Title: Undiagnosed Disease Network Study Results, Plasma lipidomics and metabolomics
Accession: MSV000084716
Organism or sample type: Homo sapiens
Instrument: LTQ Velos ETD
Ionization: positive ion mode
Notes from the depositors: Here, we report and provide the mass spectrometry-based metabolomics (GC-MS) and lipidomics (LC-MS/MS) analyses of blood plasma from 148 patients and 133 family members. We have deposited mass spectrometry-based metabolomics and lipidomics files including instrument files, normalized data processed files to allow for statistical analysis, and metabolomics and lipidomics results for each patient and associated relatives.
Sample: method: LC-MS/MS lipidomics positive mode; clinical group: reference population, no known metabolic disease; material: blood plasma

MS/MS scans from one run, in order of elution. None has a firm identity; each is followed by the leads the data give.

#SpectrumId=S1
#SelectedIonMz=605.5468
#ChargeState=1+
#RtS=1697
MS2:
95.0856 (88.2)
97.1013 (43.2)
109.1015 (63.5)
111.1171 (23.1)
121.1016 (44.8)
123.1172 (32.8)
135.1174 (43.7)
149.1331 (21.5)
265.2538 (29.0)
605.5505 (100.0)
Ranked ion formulas (unconfirmed): C34H73N2O6+ (score 0.17, explains 82%). Fragments with one fitting formula: 149.1331 C11H17+, 135.1174 C10H15+, 123.1172 C9H15+, 121.1016 C9H13+, 111.1171 C8H15+, 109.1015 C8H13+, 97.1013 C7H13+, 95.0856 C7H11+.

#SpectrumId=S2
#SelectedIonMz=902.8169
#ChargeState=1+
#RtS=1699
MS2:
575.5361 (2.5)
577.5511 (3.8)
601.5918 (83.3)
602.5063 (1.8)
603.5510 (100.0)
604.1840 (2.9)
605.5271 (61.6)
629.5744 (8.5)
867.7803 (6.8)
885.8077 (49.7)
Ion formula C57H108NO6+; adduct and structure open. This scan alone may not settle the call.

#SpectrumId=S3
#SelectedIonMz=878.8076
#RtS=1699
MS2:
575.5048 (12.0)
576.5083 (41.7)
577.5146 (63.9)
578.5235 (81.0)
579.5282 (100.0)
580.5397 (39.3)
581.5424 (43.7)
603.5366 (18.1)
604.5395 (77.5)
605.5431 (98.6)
Tentative composition C55H106NO6+. What was isolated is the M+2 isotope of that ion.

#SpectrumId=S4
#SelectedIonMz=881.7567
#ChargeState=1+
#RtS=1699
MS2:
575.5780 (4.0) = C39H75O2+
577.6453 (7.5)
579.6276 (6.7)
597.6021 (50.3)
599.6172 (76.0)
600.5776 (5.9)
601.6278 (38.6)
603.6566 (9.1)
625.6309 (100.0) = C44H81O+
626.5947 (6.8)
Likely formula C55H102O6 ([M+Na]+, ion C55H102NaO6+). Class: Glycerolipids. This scan alone may not settle the call. Estimated probability 0.90.

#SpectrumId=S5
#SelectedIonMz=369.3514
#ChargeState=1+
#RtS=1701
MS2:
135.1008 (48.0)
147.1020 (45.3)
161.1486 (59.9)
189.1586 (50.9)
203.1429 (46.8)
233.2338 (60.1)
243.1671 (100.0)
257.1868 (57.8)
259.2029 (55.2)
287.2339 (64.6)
Ion formula C27H45+; adduct and structure open. This scan alone may not settle the call. Much of the strong signal is not assigned to this ion.

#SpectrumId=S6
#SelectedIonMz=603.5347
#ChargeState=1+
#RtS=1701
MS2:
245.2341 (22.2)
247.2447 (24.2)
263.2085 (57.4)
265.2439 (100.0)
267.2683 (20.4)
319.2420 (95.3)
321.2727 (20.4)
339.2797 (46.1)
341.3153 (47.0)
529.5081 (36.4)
Tentative composition C39H71O4+. This scan alone may not settle the call.

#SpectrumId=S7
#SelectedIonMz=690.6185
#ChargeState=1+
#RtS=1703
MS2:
369.3392 (100.0) = C26H43N+•
521.4727 (3.3)
545.6075 (4.4)
629.7205 (3.4)
630.5885 (3.1)
631.2788 (3.1)
632.5561 (4.7)
655.1306 (4.5)
672.7505 (20.0)
673.6735 (28.6)
Tentative composition C47H80NO2+. Estimated probability 0.59.

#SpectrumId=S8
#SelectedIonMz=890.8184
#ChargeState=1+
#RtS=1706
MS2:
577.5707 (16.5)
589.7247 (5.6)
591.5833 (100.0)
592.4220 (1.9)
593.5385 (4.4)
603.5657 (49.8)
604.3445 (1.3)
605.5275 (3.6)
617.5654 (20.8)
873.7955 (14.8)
Ion formula C56H108NO6+; adduct and structure open. This scan alone may not settle the call.
